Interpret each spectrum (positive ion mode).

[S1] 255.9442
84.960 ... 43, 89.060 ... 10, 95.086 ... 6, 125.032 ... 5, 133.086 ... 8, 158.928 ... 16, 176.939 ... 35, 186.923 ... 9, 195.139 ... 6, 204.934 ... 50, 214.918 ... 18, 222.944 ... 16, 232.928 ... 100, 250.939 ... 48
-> Likely inorganic or metal-containing ion. Observed at 186 s.

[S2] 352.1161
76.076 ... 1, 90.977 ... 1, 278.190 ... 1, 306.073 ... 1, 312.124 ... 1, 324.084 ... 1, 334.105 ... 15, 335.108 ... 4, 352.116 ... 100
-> C18H19NNaO5+; most likely C18H19NO5 as [M+Na]+. No structure assigned. Observed at 178 s.
Peaks: 76.076 = C3H10NO+ | 312.124 = C18H18NO4+ | 324.084 = C16H15NNaO5+ | 334.105 = C18H17NNaO4+ | 352.116 = C18H19NNaO5+ precursor

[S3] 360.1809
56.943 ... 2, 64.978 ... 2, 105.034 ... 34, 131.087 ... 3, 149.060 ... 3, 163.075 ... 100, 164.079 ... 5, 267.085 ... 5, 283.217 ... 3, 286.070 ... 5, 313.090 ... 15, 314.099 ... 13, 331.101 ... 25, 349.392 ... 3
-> C20H26NO5+; most likely C20H22O5 as [M+NH4]+. No structure assigned. Class: Benzene and substituted derivatives. A better scan would help confirm this. Observed at 174 s.
Peaks: 105.034 = C7H5O+ | 163.075 = C10H11O2+
Candidates for C20H22O5 [M+NH4]+, with the chance of each: Di(propylene glycol) dibenzoate, CC(COCC(C)OC(=O)c1ccccc1)OC(=O)c1ccccc1: 25% | 2-(2-benzoyloxypropoxy)propyl benzoate, CC(COC(=O)c1ccccc1)OCC(C)OC(=O)c1ccccc1: 11% | 3-(3-benzoyloxypropoxy)propyl benzoate, O=C(OCCCOCCCOC(=O)c1ccccc1)c1ccccc1: 8% | 2-(1-benzoyloxypropan-2-yloxy)propyl benzoate, CC(COC(=O)c1ccccc1)OC(C)COC(=O)c1ccccc1: 4% | not listed: 52%

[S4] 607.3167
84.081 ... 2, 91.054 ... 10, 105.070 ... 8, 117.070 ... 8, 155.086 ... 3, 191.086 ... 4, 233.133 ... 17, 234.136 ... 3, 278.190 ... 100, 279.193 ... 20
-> Low-mass fragments fit 117.070 C9H9+, 105.070 C8H9+, 91.054 C7H7+. Observed at 176 s.

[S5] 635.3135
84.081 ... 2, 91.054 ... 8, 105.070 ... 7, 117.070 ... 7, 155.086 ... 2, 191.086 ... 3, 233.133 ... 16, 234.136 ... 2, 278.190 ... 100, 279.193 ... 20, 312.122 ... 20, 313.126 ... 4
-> Low-mass fragments fit 117.070 C9H9+, 105.070 C8H9+, 91.054 C7H7+. Observed at 176 s.

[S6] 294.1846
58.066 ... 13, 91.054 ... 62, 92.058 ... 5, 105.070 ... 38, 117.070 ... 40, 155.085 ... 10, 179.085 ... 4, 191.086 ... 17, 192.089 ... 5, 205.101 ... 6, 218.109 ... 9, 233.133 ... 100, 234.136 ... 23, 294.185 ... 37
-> Likely Amitriptylinoxide, C[N+](C)([O-])CCC=C1c2ccccc2CCc2ccccc21 (C20H23NO, [M+H]+). Observed at 181 s.
Peaks: 58.066 = C3H8N+ dimethyliminium | 91.054 = C7H7+ benzyl/tropylium | 105.070 = C8H9+ | 117.070 = C9H9+ | 155.085 = C12H11+ | 179.085 = C14H11+ | 191.086 = C15H11+ | 205.101 = C16H13+ | 233.133 = C18H17+ | 294.185 = C20H24NO+ precursor
Candidates for C20H23NO [M+H]+, with the chance of each: Amitriptylinoxide, C[N+](C)([O-])CCC=C1c2ccccc2CCc2ccccc21: 83% | not listed: 17%

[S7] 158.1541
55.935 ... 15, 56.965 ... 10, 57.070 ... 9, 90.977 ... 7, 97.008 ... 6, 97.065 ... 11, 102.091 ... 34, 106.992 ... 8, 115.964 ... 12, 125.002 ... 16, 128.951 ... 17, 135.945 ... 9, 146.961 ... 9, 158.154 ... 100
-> C9H20NO+; most likely C9H19NO as [M+H]+. No structure assigned. Observed at 190 s.

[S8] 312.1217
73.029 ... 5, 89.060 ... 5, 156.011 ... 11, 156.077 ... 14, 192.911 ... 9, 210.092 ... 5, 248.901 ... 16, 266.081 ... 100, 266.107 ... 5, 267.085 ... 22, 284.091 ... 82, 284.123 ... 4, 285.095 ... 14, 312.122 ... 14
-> C18H18NO4+; most likely C18H17NO4 as [M+H]+. No structure assigned. A better scan would help confirm this. Observed at 190 s.
Peaks: 73.029 = C3H5O2+ | 210.092 = C14H12NO+ | 266.081 = C16H12NO3+ | 284.091 = C16H14NO4+ | 312.122 = C18H18NO4+ precursor

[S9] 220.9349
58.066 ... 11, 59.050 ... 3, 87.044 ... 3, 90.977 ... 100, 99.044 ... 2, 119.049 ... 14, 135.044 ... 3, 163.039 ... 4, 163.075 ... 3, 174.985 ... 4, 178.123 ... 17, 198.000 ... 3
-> Likely inorganic or metal-containing ion. A better scan would help confirm this. Observed at 187 s.

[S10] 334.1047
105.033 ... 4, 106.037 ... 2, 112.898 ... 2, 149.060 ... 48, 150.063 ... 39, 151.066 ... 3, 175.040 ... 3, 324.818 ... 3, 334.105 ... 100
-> C18H17NNaO4+; most likely C18H17NO4 as [M+Na]+. No structure assigned. This ion alone may not settle the call. Observed at 181 s.
Peaks: 105.033 = C7H5O+ | 149.060 = C9H9O2+ | 175.040 = C10H7O3+ | 334.105 = C18H17NNaO4+ precursor

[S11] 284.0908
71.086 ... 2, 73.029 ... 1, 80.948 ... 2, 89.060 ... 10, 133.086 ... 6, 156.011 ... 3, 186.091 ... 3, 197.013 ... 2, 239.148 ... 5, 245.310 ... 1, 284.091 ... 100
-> Low-mass fragments fit 89.060 C4H9O2+, 73.029 C3H5O2+, 71.086 C5H11+. Possible markers: 89.060 (polyethylene glycol unit). Observed at 180 s.

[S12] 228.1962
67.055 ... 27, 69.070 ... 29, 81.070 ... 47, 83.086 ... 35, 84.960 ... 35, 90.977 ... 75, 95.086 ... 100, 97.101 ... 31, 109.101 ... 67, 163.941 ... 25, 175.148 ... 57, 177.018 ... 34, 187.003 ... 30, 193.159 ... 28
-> Tentative composition C13H26NO2+. Observed at 189 s.
Peaks: 67.055 = C5H7+ | 69.070 = C5H9+ | 81.070 = C6H9+ | 83.086 = C6H11+ | 95.086 = C7H11+ | 97.101 = C7H13+ | 109.101 = C8H13+ | 175.148 = C13H19+ | 193.159 = C13H21O+

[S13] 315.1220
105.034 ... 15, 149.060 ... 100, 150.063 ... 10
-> Likely Diethylene glycol dibenzoate, O=C(OCCOCCOC(=O)c1ccccc1)c1ccccc1 (C18H18O5, [M+H]+). Observed at 190 s.
Peaks: 105.034 = C7H5O+ benzoyl | 149.060 = C9H9O2+
Candidates for C18H18O5 [M+H]+, with the chance of each: Diethylene glycol dibenzoate, O=C(OCCOCCOC(=O)c1ccccc1)c1ccccc1: 84% | not listed: 16%

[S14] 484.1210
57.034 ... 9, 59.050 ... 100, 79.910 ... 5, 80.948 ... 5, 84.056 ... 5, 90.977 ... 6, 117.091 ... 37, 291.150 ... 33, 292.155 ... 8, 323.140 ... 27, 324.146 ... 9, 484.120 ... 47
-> Low-mass fragments fit 59.050 C3H7O+, 57.034 C3H5O+. Tentative formulas, best first: C20H26N3O7S2+ (score 0.08, explains 84%). Observed at 189 s.

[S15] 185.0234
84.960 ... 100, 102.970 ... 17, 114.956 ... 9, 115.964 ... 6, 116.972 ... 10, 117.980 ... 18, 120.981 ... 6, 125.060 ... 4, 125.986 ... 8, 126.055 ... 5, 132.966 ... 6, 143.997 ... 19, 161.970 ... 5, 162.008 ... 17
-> Likely inorganic or metal-containing ion. Observed at 186 s.

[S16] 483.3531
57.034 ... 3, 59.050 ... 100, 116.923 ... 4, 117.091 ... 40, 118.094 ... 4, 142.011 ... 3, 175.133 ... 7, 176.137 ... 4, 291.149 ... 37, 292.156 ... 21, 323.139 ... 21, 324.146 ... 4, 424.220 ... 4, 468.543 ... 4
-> Likely PPG (8), CC(O)COC(C)COC(C)COC(C)COC(C)COC(C)COC(C)COC(C)CO (C24H50O9, [M+H]+). Observed at 188 s.
Peaks: 59.050 = C3H7O+ | 117.091 = C6H13O2+ | 175.133 = C9H19O3+
Candidates for C24H50O9 [M+H]+, with the chance of each: PPG (8), CC(O)COC(C)COC(C)COC(C)COC(C)COC(C)COC(C)COC(C)CO: 70% | CC(O)COCC(C)OC(C)(C)OC(C)COCC(C)OC(C)(C)OC(C)COCC(C)O: 5% | CC(O)COC(C)COC(C)COC(C)COCC(C)OCC(C)OCC(C)OCC(C)O: 3% | not listed: 22%

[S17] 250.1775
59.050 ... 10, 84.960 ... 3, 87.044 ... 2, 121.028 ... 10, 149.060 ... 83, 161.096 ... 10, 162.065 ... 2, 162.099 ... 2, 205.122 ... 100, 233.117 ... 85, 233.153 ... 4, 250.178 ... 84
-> Composition C13H25NNaO2+; not identified further. This ion alone may not settle the call. Much of the strong signal is not assigned to this ion. Observed at 188 s.

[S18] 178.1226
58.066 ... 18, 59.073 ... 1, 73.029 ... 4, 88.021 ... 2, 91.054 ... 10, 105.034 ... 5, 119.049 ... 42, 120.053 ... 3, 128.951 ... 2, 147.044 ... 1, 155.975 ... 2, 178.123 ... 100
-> Likely trimethyl(phenacyl)azanium, C[N+](C)(C)CC(=O)c1ccccc1 (C11H16NO, [M]+). Observed at 185 s.
Peaks: 58.066 = C3H8N+ dimethyliminium | 91.054 = C7H7+ | 105.034 = C7H5O+ benzoyl | 119.049 = C8H7O+ | 178.123 = C11H16NO+ precursor
Candidates for C11H16NO [M]+, with the chance of each: trimethyl(phenacyl)azanium, C[N+](C)(C)CC(=O)c1ccccc1: 76% | not listed: 24%

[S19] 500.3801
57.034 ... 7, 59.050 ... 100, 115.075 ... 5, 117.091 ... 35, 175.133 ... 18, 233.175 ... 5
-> Likely PPG (8), CC(O)COC(C)COC(C)COC(C)COC(C)COC(C)COC(C)COC(C)CO (C24H50O9, [M+NH4]+). Class: Organooxygen compounds. Observed at 185 s.
Peaks: 57.034 = C3H5O+ | 59.050 = C3H7O+ | 115.075 = C6H11O2+ | 117.091 = C6H13O2+ | 175.133 = C9H19O3+ | 233.175 = C12H25O4+
Candidates for C24H50O9 [M+NH4]+, with the chance of each: PPG (8), CC(O)COC(C)COC(C)COC(C)COC(C)COC(C)COC(C)COC(C)CO: 72% | CC(O)COC(C)COC(C)COC(C)COCC(C)OCC(C)OCC(C)OCC(C)O: 6% | not listed: 22%

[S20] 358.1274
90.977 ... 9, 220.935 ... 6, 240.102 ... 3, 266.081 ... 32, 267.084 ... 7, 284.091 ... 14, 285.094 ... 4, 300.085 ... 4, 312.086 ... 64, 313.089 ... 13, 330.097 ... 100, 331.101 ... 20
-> C19H20NO6+; most likely C19H19NO6 as [M+H]+. No structure assigned. Observed at 180 s.
Peaks: 266.081 = C16H12NO3+ | 284.091 = C16H14NO4+ | 312.086 = C17H14NO5+ | 330.097 = C17H16NO6+
Candidates for C19H19NO6 [M+H]+, with the chance of each: CCOC(=O)c1cn2c(cc1=O)-c1cc3c(cc1CC2)OCC(O)CO3: 10% | not listed: 90%

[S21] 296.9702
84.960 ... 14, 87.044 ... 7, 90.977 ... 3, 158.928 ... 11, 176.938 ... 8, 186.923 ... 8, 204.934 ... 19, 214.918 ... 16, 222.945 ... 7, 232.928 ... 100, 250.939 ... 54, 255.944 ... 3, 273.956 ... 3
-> Likely inorganic or metal-containing ion. Observed at 187 s.

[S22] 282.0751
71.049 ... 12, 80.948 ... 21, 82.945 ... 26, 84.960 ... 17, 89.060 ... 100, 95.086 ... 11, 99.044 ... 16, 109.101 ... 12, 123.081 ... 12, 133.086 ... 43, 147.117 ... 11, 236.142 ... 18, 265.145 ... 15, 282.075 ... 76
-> Low-mass fragments fit 95.086 C7H11+, 89.060 C4H9O2+. Possible markers: 89.060 (polyethylene glycol unit). Observed at 182 s.

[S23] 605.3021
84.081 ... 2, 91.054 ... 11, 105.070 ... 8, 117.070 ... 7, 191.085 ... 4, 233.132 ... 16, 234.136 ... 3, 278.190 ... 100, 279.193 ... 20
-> Low-mass fragments fit 117.070 C9H9+, 105.070 C8H9+, 91.054 C7H7+. Observed at 181 s.

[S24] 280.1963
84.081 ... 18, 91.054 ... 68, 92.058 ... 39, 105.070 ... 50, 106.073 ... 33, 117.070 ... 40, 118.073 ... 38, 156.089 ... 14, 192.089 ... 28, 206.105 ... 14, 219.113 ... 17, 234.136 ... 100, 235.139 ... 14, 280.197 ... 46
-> No confident match or formula. Observed at 176 s.

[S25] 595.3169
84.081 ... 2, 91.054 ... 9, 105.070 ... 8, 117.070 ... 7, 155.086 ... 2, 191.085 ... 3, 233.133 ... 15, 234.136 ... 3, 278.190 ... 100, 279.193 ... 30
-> Low-mass fragments fit 117.070 C9H9+, 105.070 C8H9+, 91.054 C7H7+. Observed at 177 s.

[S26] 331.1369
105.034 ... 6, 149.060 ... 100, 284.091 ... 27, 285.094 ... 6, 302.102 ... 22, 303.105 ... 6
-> C18H20NO5+; most likely C18H19NO5 as [M+H]+. No structure assigned. The selected precursor is its M+1 isotope peak. Observed at 182 s.

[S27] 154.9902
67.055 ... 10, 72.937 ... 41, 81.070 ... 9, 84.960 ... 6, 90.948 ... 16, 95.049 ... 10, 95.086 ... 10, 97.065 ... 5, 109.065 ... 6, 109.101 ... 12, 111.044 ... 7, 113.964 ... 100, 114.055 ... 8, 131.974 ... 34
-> Probably not a sample metabolite as such: iron adduct ion, FeC4H7N2O+. Observed at 184 s.

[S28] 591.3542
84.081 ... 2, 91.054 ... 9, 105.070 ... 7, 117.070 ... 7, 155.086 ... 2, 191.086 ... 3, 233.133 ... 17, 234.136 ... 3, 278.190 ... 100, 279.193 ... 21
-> Low-mass fragments fit 117.070 C9H9+, 105.070 C8H9+, 91.054 C7H7+. Observed at 177 s.

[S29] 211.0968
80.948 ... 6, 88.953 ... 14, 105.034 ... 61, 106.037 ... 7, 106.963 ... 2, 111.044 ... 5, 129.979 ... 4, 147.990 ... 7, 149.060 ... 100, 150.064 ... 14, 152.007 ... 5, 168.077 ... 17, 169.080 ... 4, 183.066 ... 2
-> Likely 2-(2-Hydroxyethoxy)ethyl benzoate, O=C(OCCOCCO)c1ccccc1 (C11H14O4, [M+H]+). Class: Benzene and substituted derivatives. Observed at 187 s.
Peaks: 105.034 = C7H5O+ benzoyl | 111.044 = C6H7O2+ | 149.060 = C9H9O2+ | 168.077 = C9H12O3+•
Candidates for C11H14O4 [M+H]+, with the chance of each: 2-(2-Hydroxyethoxy)ethyl benzoate, O=C(OCCOCCO)c1ccccc1: 73% | not listed: 27%

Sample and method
Organism or sample type: Homo sapiens
Mass spectrometer: Q Exactive
Method: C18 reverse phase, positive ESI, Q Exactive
Extract: ethanol-water (9:1)
